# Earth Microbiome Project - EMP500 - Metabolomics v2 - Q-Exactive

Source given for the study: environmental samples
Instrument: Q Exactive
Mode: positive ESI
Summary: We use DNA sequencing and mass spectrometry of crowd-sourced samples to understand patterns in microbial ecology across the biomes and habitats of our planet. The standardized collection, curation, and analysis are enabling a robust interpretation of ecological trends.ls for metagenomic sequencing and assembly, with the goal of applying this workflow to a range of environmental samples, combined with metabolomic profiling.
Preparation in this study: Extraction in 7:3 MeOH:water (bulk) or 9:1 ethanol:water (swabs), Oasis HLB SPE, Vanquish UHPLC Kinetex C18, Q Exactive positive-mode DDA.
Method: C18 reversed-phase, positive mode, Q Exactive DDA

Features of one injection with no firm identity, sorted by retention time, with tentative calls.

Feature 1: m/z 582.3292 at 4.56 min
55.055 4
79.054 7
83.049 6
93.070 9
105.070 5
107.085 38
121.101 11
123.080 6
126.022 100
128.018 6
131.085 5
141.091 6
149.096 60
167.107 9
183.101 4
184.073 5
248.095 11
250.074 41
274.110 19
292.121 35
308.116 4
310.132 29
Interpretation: Tentative formulas, best first: C27H52NO10S+, score 0.74. Under C27H52NO10S+: main product ions: 310.132 C12H24NO6S+, 308.116 C12H22NO6S+, 292.121 C12H22NO5S+, 274.110 C12H20NO4S+, 250.074 C9H16NO5S+, 248.095 C10H18NO4S+, 183.101 C10H15O3+, 167.107 C10H15O2+, 149.096 C10H13O+, 141.091 C8H13O2+, 131.085 C10H11+, 126.022 C2H8NO3S+, 123.080 C8H11O+, 107.085 C8H11+, 105.070 C8H9+, 93.070 C7H9+, 83.049 C5H7O+, 79.054 C6H7+, 55.055 C4H7+.

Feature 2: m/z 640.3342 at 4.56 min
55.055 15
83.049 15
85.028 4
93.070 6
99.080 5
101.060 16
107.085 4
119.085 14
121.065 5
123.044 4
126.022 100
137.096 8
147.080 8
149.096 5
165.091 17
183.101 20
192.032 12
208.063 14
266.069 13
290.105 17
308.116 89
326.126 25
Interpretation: Small ions: 137.096 C9H13O+, 119.085 C9H11+, 101.060 C5H9O2+, 93.070 C7H9+, 83.049 C5H7O+, 55.055 C4H7+.

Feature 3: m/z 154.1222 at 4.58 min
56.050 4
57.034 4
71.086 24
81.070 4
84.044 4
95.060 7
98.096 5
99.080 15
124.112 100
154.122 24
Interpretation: Ion formula probably C9H16NO+. (p = 0.81).
Peaks: 154.122 = C9H16NO+ precursor; 124.112 = C8H14N+; 99.080 = C6H11O+; 98.096 = C6H12N+; 71.086 = C5H11+; 57.034 = C3H5O+

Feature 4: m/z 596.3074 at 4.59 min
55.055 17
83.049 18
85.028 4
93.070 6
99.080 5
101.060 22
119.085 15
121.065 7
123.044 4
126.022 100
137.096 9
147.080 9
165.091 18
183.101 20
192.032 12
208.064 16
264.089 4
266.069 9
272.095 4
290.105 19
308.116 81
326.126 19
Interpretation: Small ions: 137.096 C9H13O+, 121.065 C8H9O+, 119.085 C9H11+, 101.060 C5H9O2+, 99.080 C6H11O+, 93.070 C7H9+, 83.049 C5H7O+, 55.055 C4H7+.

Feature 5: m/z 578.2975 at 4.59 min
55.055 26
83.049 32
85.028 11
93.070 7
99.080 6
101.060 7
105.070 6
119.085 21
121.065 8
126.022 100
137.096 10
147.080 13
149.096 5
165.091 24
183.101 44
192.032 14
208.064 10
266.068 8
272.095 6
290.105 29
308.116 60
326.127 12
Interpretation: Tentative formulas, best first: C27H48NO10S+, score 0.35. Small ions: 149.096 C10H13O+, 137.096 C9H13O+, 121.065 C8H9O+, 119.085 C9H11+, 105.070 C8H9+, 101.060 C5H9O2+, 99.080 C6H11O+, 93.070 C7H9+, 85.028 C4H5O2+, 83.049 C5H7O+, 55.055 C4H7+.

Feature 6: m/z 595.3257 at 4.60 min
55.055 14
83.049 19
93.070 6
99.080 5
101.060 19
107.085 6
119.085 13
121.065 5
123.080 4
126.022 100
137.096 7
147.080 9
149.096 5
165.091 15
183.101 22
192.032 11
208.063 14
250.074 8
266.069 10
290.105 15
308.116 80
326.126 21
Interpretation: Tentative formulas, best first: C27H51N2O10S+, score 0.42. Small ions: 137.096 C9H13O+, 121.065 C8H9O+, 119.085 C9H11+, 107.085 C8H11+, 101.060 C5H9O2+, 93.070 C7H9+, 83.049 C5H7O+, 55.055 C4H7+.

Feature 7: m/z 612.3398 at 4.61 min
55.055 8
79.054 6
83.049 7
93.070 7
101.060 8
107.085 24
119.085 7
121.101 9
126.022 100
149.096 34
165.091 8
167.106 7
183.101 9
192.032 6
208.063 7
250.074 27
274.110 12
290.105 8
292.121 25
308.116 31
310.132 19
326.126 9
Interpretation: Small ions: 149.096 C10H13O+, 119.085 C9H11+, 107.085 C8H11+, 101.060 C5H9O2+, 93.070 C7H9+, 83.049 C5H7O+, 79.054 C6H7+, 55.055 C4H7+.

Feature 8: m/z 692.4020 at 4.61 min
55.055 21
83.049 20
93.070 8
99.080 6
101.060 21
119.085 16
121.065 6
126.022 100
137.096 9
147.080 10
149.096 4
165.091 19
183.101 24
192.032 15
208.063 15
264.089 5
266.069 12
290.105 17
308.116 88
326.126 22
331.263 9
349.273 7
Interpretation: Small ions: 137.096 C9H13O+, 121.065 C8H9O+, 119.085 C9H11+, 101.060 C5H9O2+, 99.080 C6H11O+, 93.070 C7H9+, 83.049 C5H7O+, 55.055 C4H7+.

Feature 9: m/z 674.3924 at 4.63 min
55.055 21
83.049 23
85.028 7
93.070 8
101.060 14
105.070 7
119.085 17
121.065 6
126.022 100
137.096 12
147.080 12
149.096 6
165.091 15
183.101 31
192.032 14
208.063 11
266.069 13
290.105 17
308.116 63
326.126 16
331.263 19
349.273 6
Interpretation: Small ions: 149.096 C10H13O+, 137.096 C9H13O+, 121.065 C8H9O+, 119.085 C9H11+, 105.070 C8H9+, 101.060 C5H9O2+, 93.070 C7H9+, 85.028 C4H5O2+, 83.049 C5H7O+, 55.055 C4H7+.

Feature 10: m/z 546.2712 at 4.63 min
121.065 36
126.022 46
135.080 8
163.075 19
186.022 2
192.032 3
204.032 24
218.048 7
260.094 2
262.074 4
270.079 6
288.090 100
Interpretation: Tentative formulas, best first: C26H44NO9S+, score 0.45. Small ions: 135.080 C9H11O+, 121.065 C8H9O+.

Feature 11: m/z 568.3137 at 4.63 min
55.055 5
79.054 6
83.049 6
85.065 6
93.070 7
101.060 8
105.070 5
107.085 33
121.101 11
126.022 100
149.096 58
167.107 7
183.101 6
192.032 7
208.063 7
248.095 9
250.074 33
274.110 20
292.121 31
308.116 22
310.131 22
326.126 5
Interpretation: Ion formula probably C26H50NO10S+. Another ion of the same compound would help confirm this. (p = 0.66).
Peaks: 326.126 = C12H24NO7S+; 310.131 = C12H24NO6S+; 308.116 = C12H22NO6S+; 292.121 = C12H22NO5S+; 274.110 = C12H20NO4S+; 250.074 = C9H16NO5S+; 248.095 = C10H18NO4S+; 208.063 = C7H14NO4S+; 192.032 = C6H10NO4S+; 183.101 = C10H15O3+; 167.107 = C10H15O2+; 149.096 = C10H13O+; 126.022 = C2H8NO3S+; 107.085 = C8H11+; 105.070 = C8H9+; 101.060 = C5H9O2+; 93.070 = C7H9+; 85.065 = C5H9O+; 83.049 = C5H7O+; 79.054 = C6H7+; 55.055 = C4H7+

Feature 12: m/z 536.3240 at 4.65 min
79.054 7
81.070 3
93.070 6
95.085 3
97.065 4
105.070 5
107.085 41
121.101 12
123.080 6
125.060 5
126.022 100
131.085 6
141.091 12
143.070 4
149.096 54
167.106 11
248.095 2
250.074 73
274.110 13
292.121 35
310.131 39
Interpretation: Tentative formulas, best first: C26H50NO8S+, score 0.82. Under C26H50NO8S+: fragment formulas: 310.131 C12H24NO6S+, 292.121 C12H22NO5S+, 274.110 C12H20NO4S+, 250.074 C9H16NO5S+, 167.106 C10H15O2+, 149.096 C10H13O+, 141.091 C8H13O2+, 131.085 C10H11+, 126.022 C2H8NO3S+, 125.060 C7H9O2+, 123.080 C8H11O+, 107.085 C8H11+, 105.070 C8H9+, 97.065 C6H9O+, 93.070 C7H9+, 79.054 C6H7+.

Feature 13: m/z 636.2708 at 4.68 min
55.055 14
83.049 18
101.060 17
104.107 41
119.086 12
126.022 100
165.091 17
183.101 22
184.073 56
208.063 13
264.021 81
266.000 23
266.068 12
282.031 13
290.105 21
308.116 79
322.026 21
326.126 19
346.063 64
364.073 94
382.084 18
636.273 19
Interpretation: Small ions: 165.091 C10H13O2+, 119.086 C9H11+, 104.107 C5H14NO+, 101.060 C5H9O2+, 83.049 C5H7O+, 55.055 C4H7+. Possible markers: 104.107 (choline).

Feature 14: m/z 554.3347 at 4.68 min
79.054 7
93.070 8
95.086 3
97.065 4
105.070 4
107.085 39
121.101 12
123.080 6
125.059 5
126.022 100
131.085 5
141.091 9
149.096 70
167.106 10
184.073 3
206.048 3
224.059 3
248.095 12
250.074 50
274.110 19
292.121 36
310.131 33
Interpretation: Tentative formulas, best first: C26H52NO9S+, score 0.36. Small ions: 149.096 C10H13O+, 141.091 C8H13O2+, 131.085 C10H11+, 123.080 C8H11O+, 107.085 C8H11+, 93.070 C7H9+, 79.054 C6H7+.

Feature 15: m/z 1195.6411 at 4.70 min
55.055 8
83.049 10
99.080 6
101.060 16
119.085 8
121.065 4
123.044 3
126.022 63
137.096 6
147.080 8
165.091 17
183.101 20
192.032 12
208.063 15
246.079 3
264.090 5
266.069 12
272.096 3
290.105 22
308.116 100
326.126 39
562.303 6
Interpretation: Small ions: 137.096 C9H13O+, 119.085 C9H11+, 101.060 C5H9O2+, 99.080 C6H11O+, 83.049 C5H7O+, 55.055 C4H7+.

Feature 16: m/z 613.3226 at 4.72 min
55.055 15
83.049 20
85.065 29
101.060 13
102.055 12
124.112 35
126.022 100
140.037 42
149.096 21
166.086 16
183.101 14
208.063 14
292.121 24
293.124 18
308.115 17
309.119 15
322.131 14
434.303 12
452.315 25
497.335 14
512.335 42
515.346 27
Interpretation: Mass differences fit H3PO4 to 515.346. Small ions: 149.096 C10H13O+, 124.112 C8H14N+, 102.055 C4H8NO2+, 101.060 C5H9O2+, 85.065 C5H9O+, 83.049 C5H7O+, 55.055 C4H7+.

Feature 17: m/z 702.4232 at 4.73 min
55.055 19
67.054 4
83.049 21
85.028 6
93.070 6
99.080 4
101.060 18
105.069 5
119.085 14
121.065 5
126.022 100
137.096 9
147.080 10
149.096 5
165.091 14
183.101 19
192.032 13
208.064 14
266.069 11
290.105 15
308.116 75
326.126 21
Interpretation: Small ions: 149.096 C10H13O+, 137.096 C9H13O+, 119.085 C9H11+, 105.069 C8H9+, 101.060 C5H9O2+, 93.070 C7H9+, 85.028 C4H5O2+, 83.049 C5H7O+, 55.055 C4H7+.

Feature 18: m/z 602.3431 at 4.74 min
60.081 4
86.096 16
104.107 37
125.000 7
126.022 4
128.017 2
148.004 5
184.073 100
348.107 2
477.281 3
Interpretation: Likely the lipid PC 22:4;O (C30H52NO9P, [M+H]+). (p = 0.75).
Peaks: 184.073 = C5H15NO4P+; 125.000 = C2H6O4P+; 104.107 = C5H14NO+; 86.096 = C5H12N+

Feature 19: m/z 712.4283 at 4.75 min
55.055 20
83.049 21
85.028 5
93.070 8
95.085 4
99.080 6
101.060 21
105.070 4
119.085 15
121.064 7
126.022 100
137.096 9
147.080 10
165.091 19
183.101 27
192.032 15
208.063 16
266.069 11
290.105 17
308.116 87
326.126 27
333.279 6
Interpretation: Small ions: 137.096 C9H13O+, 119.085 C9H11+, 101.060 C5H9O2+, 99.080 C6H11O+, 93.070 C7H9+, 83.049 C5H7O+, 55.055 C4H7+.

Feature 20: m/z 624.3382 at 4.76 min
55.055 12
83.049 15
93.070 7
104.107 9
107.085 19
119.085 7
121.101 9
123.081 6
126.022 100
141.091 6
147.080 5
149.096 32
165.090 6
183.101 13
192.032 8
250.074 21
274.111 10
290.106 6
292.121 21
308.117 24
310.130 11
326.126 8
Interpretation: Small ions: 149.096 C10H13O+, 141.091 C8H13O2+, 123.081 C8H11O+, 119.085 C9H11+, 107.085 C8H11+, 104.107 C5H14NO+, 93.070 C7H9+, 83.049 C5H7O+, 55.055 C4H7+.

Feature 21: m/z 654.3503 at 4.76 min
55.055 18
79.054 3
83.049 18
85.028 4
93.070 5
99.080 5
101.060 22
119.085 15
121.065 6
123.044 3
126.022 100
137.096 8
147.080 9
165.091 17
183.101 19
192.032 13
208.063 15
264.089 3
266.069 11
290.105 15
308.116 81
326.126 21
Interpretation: Small ions: 137.096 C9H13O+, 121.065 C8H9O+, 119.085 C9H11+, 101.060 C5H9O2+, 99.080 C6H11O+, 93.070 C7H9+, 83.049 C5H7O+, 55.055 C4H7+.

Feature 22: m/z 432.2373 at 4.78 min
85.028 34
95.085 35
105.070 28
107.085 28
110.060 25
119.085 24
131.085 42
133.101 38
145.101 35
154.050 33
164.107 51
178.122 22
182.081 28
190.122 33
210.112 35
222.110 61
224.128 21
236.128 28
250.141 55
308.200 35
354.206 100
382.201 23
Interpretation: Ion C24H34NO6+, likely [M+H]+ of C24H33NO6; structure open. (p = 0.88).
Peaks: 382.201 = C23H28NO4+; 354.206 = C22H28NO3+; 308.200 = C21H26NO+; 236.128 = C13H18NO3+; 224.128 = C12H18NO3+; 210.112 = C11H16NO3+; 190.122 = C12H16NO+; 182.081 = C9H12NO3+; 178.122 = C11H16NO+; 164.107 = C10H14NO+; 154.050 = C7H8NO3+; 145.101 = C11H13+; 131.085 = C10H11+; 119.085 = C9H11+; 110.060 = C6H8NO+; 107.085 = C8H11+; 105.070 = C8H9+; 95.085 = C7H11+; 85.028 = C4H5O2+
